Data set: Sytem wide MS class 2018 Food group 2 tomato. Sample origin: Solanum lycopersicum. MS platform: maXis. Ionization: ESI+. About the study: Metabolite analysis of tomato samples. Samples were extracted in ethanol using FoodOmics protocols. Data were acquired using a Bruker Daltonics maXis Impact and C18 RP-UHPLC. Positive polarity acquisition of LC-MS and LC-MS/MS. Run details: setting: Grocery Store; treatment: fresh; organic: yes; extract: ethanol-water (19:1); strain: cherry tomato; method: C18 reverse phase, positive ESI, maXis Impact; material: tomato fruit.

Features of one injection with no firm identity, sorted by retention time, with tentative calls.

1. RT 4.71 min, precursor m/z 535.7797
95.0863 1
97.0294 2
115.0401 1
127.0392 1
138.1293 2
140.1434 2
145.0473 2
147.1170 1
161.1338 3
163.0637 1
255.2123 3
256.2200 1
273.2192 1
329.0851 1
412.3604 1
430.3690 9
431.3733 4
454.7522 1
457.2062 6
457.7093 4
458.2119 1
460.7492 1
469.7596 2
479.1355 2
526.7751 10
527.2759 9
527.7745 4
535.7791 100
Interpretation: Mass differences fit C2H5NO2 to 460.7492. Small ions: 161.1338 C12H17+, 147.1170 C11H15+, 140.1434 C9H18N+, 138.1293 C9H16N+, 115.0401 C5H7O3+, 97.0294 C5H5O2+, 95.0863 C7H11+. Formula: undetermined. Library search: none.

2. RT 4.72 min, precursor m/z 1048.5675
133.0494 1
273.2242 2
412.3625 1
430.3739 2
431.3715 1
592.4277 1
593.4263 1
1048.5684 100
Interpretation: Tentative composition C51H86NO21+. Likely class: Steroids and steroid derivatives. This scan alone may not settle the call.
Annotated peaks: 133.0494 = C5H9O4+; 273.2242 = C19H29O+; 431.3715 = C32H47+; 1048.5684 = precursor

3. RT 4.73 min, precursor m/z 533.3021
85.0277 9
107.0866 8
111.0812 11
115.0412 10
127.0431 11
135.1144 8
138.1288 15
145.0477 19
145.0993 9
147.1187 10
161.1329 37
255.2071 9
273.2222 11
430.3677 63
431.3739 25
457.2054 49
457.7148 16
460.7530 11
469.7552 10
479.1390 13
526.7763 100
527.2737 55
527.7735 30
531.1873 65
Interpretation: Small ions: 161.1329 C12H17+, 138.1288 C9H16N+, 107.0866 C8H11+. Formula: undetermined. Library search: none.

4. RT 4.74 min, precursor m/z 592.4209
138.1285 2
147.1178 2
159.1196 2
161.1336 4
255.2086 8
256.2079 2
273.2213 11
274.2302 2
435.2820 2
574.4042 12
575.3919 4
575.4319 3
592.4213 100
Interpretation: Tentative composition C34H58NO7+. This scan alone may not settle the call.

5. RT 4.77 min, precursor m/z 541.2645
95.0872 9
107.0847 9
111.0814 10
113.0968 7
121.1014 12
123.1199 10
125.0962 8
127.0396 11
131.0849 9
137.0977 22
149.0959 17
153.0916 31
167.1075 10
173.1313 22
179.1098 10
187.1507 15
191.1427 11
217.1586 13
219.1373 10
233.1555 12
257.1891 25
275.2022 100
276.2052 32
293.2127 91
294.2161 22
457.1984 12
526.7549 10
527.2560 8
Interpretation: C27H41O11+; most likely C27H40O11 as [M+H]+. No structure assigned.
Annotated peaks: 111.0814 = C7H11O+; 113.0968 = C7H13O+; 121.1014 = C9H13+; 125.0962 = C8H13O+; 127.0396 = C6H7O3+; 137.0977 = C9H13O+; 149.0959 = C10H13O+; 153.0916 = C9H13O2+; 167.1075 = C10H15O2+; 191.1427 = C13H19O+; 217.1586 = C15H21O+; 233.1555 = C15H21O2+; 275.2022 = C18H27O2+; 293.2127 = C18H29O3+

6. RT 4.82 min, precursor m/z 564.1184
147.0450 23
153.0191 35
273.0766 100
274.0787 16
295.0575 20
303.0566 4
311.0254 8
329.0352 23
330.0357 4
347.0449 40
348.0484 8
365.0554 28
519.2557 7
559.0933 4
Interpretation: Candidate ion formulas, none certain: C28H22NO12+ (88% of fragment height). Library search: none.

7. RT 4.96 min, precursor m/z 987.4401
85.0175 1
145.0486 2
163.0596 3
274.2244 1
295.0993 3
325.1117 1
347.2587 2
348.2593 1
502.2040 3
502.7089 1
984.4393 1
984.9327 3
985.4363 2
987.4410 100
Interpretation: Tentative composition C45H72NaO22+. This scan alone may not settle the call.

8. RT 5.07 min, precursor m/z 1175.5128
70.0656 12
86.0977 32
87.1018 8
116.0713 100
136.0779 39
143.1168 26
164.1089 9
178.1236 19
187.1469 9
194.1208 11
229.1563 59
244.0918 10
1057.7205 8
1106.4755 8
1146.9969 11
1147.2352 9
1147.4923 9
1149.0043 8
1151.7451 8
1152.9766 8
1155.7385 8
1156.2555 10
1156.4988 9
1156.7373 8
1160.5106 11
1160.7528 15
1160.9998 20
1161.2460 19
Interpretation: Small ions: 116.0713 C5H10NO2+, 86.0977 C5H12N+, 70.0656 C4H8N+. Formula: undetermined. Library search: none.

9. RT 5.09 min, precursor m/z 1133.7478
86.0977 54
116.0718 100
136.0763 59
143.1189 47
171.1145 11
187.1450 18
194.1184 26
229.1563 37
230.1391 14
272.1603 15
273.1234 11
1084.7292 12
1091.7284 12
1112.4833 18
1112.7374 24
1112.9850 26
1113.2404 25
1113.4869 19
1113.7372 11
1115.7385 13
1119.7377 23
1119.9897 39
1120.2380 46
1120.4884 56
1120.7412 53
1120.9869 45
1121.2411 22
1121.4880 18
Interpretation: Mass differences fit H2O to 1115.7385. Small ions: 143.1189 C7H15N2O+, 116.0718 C5H10NO2+, 86.0977 C5H12N+. Formula: undetermined. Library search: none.

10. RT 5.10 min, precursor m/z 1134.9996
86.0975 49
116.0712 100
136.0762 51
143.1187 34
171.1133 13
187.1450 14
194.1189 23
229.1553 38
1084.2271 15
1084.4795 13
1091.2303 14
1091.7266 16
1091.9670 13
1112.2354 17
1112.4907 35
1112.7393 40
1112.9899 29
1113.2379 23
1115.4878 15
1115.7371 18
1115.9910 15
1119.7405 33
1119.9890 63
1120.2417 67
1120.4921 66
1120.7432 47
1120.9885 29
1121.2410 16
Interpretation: Small ions: 116.0712 C5H10NO2+, 86.0975 C5H12N+. Formula: undetermined. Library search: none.

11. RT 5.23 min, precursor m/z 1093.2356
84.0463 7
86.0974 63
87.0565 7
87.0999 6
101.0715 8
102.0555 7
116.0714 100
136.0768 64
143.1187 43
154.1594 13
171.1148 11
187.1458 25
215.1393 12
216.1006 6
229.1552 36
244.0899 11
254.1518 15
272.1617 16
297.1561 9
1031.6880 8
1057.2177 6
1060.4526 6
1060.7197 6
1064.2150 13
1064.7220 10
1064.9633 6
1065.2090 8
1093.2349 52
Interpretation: Small ions: 154.1594 C10H20N+, 136.0768 C8H10NO+, 116.0714 C5H10NO2+, 102.0555 C4H8NO2+, 101.0715 C4H9N2O+, 87.0565 C3H7N2O+, 86.0974 C5H12N+. Formula: undetermined. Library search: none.

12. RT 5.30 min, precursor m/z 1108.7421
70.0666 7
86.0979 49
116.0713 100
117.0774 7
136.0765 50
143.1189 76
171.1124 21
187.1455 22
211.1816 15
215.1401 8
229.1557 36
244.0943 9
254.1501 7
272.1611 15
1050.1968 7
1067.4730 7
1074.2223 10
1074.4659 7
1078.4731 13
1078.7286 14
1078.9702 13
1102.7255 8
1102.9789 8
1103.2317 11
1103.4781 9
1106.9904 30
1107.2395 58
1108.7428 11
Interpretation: Mass differences fit CH2O to 1078.7286. Small ions: 143.1189 C7H15N2O+, 116.0713 C5H10NO2+. Formula: undetermined. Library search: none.

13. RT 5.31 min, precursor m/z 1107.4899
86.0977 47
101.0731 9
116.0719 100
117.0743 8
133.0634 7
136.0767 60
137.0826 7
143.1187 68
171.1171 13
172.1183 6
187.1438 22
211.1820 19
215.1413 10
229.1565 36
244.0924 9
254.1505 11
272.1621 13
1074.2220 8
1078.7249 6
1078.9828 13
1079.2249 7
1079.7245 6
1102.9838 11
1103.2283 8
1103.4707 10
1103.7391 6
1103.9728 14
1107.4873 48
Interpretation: Small ions: 171.1171 C13H15+, 136.0767 C8H10NO+, 116.0719 C5H10NO2+, 86.0977 C5H12N+. Formula: undetermined. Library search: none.

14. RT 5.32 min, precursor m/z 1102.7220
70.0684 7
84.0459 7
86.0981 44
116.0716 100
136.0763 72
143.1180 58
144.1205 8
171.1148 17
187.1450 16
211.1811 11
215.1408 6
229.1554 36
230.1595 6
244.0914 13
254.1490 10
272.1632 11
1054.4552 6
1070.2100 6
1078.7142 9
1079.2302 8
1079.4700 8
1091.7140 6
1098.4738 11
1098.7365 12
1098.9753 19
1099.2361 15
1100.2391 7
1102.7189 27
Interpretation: Small ions: 116.0716 C5H10NO2+. Formula: undetermined. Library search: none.

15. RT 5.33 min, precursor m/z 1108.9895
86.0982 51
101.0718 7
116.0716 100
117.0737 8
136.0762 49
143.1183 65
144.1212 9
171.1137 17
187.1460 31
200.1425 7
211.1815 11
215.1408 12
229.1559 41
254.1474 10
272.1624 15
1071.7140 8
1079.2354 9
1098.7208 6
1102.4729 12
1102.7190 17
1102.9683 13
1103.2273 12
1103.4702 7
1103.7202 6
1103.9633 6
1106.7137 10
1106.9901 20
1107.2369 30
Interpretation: Small ions: 116.0716 C5H10NO2+, 101.0718 C4H9N2O+. Formula: undetermined. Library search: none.

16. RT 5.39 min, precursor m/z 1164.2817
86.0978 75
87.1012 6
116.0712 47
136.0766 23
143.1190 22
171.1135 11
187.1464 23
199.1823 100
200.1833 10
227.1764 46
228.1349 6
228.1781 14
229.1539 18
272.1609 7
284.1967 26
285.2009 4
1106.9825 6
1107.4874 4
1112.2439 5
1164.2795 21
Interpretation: Small ions: 143.1190 C7H15N2O+, 136.0766 C8H10NO+, 116.0712 C5H10NO2+, 86.0978 C5H12N+. Formula: undetermined. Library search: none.

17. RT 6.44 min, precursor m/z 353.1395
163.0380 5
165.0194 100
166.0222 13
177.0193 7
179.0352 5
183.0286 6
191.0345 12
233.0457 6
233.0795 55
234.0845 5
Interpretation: C21H21O5+; most likely C21H20O5 as [M+H]+. No structure assigned.
Annotated peaks: 165.0194 = C8H5O4+; 177.0193 = C9H5O4+; 179.0352 = C9H7O4+; 183.0286 = C8H7O5+; 191.0345 = C10H7O4+; 233.0457 = C12H9O5+

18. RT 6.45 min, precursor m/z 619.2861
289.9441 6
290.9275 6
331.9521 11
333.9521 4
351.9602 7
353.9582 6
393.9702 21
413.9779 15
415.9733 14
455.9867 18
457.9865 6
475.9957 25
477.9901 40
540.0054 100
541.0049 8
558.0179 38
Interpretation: The ion is C27H49NaO12P+. This scan alone may not settle the call. Much of the strong signal is not assigned to this ion.

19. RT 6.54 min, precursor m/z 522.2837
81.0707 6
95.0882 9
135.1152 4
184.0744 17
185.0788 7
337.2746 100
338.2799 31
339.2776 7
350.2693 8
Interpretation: A weak lead: LPS 18:2, C24H44NO9P, [M+H]+.
Annotated peaks: 81.0707 = C6H9+; 184.0744 = C5H15NO4P+; 337.2746 = C21H37O3+; 350.2693 = C21H36NO3+
